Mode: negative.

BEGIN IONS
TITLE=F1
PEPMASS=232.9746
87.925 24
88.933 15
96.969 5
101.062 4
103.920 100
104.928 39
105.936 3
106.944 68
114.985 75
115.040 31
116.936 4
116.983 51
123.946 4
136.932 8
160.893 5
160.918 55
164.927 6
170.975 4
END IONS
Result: Likely inorganic or metal-containing ion. (p = 0.80) The spectrum may be mixed. RT = 193 s Energy setting: 40.

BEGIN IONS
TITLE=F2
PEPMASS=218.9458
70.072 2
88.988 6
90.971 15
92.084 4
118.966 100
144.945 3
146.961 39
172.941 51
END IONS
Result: Likely inorganic or metal-containing ion. (p = 0.80). RT = 189 s Energy setting: 40.

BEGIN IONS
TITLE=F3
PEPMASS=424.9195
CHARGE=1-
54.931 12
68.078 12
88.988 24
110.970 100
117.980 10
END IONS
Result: Likely inorganic or metal-containing ion. (p = 0.65). RT = 197 s Energy setting: 40.

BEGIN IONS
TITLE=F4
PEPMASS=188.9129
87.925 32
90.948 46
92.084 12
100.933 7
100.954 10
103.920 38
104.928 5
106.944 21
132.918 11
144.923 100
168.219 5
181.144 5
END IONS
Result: Likely inorganic or metal-containing ion. (p = 0.80). RT = 198 s Energy setting: 40.

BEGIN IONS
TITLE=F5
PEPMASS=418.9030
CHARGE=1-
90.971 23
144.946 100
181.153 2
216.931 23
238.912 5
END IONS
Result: Likely inorganic or metal-containing ion. (p = 0.80). RT = 196 s Energy setting: 40.

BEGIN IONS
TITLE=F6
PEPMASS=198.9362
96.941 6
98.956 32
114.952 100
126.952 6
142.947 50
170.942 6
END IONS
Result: Likely inorganic or metal-containing ion. (p = 0.80). RT = 191 s Energy setting: 40.

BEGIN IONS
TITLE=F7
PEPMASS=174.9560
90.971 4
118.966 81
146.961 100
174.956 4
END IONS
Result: Probably not a sample metabolite as such: calcium adduct ion, CaC3H3O6-. (p = 0.89). RT = 199 s Energy setting: 40.

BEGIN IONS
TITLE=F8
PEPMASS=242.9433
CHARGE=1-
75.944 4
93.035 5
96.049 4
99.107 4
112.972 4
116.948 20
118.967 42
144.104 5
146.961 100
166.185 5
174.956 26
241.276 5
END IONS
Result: Likely inorganic or metal-containing ion. (p = 0.80). RT = 200 s Energy setting: 40.

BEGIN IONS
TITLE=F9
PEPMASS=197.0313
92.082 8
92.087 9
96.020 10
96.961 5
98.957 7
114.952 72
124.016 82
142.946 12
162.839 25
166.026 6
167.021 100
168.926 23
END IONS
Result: Precursor loses CH2O to 167.021. Ion formula probably C6H5N4O4-. (p = 0.83). RT = 193 s Energy setting: 40.

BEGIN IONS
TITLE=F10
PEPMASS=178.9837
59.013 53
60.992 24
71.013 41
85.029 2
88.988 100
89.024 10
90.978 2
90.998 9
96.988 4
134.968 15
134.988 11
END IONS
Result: Possibly a dimer of the ion at 88.988. The spectrum may be mixed. RT = 196 s Energy setting: 40.

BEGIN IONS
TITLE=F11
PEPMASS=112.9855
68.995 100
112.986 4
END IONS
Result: Precursor loses CO2 to 68.995. Likely Trifluoroacetic acid, O=C(O)C(F)(F)F (C2HF3O2, [M-H]-). Class: Carboxylic acids and derivatives. (p = 0.81). RT = 191 s Energy setting: 40.
Chance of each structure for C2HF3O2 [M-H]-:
Trifluoroacetic acid, O=C(O)C(F)(F)F: 81%
other: 19%

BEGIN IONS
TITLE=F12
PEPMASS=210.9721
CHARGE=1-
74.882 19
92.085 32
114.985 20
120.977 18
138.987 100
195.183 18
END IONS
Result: Likely inorganic or metal-containing ion. (p = 0.80). RT = 200 s Energy setting: 40.

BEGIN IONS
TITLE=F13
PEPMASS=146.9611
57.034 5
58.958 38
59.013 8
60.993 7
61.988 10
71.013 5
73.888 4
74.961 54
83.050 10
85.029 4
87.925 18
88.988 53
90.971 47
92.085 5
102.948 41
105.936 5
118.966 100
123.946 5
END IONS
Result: Likely inorganic or metal-containing ion. (p = 0.80) The spectrum may be mixed. RT = 200 s Energy setting: 40.

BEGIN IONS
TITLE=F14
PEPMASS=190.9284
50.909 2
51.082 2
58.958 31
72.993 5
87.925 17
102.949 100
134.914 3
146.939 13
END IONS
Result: Likely inorganic or metal-containing ion. (p = 0.80). RT = 189 s Energy setting: 40.

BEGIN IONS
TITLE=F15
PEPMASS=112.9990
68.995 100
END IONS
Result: Composition C3HN2O3-; not identified further. Some main peaks are unassigned, so the spectrum may be mixed. The spectrum may be mixed. RT = 201 s Energy setting: 40.

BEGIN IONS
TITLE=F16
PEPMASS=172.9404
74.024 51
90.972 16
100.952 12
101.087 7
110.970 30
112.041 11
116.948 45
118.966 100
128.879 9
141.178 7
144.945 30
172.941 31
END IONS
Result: Likely inorganic or metal-containing ion. (p = 0.80). RT = 189 s Energy setting: 40.

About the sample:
Organism or sample type: Canis lupus familiaris
MS platform: Thermo Q Exactive Orbitrap
Material: serum
Sample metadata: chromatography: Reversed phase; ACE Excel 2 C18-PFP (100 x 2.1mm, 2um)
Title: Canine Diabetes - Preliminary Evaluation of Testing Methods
